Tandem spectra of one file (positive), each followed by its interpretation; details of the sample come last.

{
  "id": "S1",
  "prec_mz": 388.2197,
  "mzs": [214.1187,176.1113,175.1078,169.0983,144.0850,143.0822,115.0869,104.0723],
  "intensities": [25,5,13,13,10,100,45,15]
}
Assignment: Low-mass fragments fit 169.0983 C8H13N2O2+, 143.0822 C6H11N2O2+, 115.0869 C5H11N2O+. Formula: undetermined. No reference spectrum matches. tR 0.5 min.

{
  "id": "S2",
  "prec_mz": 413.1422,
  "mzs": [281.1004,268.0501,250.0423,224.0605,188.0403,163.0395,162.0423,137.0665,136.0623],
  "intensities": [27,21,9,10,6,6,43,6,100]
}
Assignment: Likely N6-Threonylcarbamoyladenosine, CC(O)C(NC(=O)Nc1ncnc2c1ncn2C1OC(CO)C(O)C1O)C(=O)O (C15H20N6O8, [M+H]+). Class: Purine nucleosides. tR 2.1 min.
Possible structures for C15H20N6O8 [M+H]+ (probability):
  N6-Threonylcarbamoyladenosine, CC(O)C(NC(=O)Nc1ncnc2c1ncn2C1OC(CO)C(O)C1O)C(=O)O 73%
  not listed 27%
Peaks:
  136.0623: C5H6N5+ protonated adenine
  162.0423: C6H4N5O+
  163.0395: C9H7O3+
  188.0403: C3H10NO8+
  250.0423: C5H8N5O7+
  281.1004: C10H13N6O4+

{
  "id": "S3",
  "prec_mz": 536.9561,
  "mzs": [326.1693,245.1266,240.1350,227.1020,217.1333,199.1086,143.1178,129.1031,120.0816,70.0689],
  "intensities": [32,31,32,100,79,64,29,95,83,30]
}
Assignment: Low-mass fragments fit 129.1031 C6H13N2O+, 120.0816 C8H10N+. Possible markers: 120.0816 (phenylalanine immonium). Formula: undetermined. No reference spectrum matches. tR 4.0 min.

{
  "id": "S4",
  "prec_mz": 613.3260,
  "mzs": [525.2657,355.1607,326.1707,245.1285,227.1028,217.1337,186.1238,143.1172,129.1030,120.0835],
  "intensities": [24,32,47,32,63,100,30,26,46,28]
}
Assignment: Low-mass fragments fit 129.1030 C6H13N2O+. Formula: undetermined. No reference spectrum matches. tR 4.2 min.

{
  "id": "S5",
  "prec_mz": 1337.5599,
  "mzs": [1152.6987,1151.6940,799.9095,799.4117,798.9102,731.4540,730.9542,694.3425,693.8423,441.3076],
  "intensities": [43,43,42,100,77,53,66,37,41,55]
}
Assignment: Formula: undetermined. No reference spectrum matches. tR 5.1 min.

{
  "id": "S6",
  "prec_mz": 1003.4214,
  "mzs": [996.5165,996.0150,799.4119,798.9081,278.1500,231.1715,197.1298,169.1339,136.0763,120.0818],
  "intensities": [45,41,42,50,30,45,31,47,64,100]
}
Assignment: Low-mass fragments fit 169.1339 C9H17N2O+, 136.0763 C8H10NO+, 120.0818 C8H10N+. Possible markers: 136.0763 (tyrosine immonium), 120.0818 (phenylalanine immonium). Formula: undetermined. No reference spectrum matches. tR 5.1 min.

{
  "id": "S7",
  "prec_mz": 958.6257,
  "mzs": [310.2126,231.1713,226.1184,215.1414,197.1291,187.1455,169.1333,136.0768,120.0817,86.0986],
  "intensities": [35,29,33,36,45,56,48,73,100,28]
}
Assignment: Low-mass fragments fit 120.0817 C8H10N+. Possible markers: 120.0817 (phenylalanine immonium). Formula: undetermined. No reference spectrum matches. tR 5.3 min.

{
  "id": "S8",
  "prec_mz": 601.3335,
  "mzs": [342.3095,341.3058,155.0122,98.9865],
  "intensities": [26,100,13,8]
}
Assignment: Likely the lipid LPI 18:0 (C27H53O12P, [M+H]+). tR 7.3 min.
Peaks:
  341.3058: C21H41O3+

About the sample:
Organism or sample type: Bos taurus (cow) with fermenting bacteria
Acquired on: maXis
Run details: brand: homemade (Horizon milk + Oikos yogurt); material: milk with yogurt culture; extract: ethanol-water (19:1); method: C18 reverse phase, positive ESI, maXis Impact
Data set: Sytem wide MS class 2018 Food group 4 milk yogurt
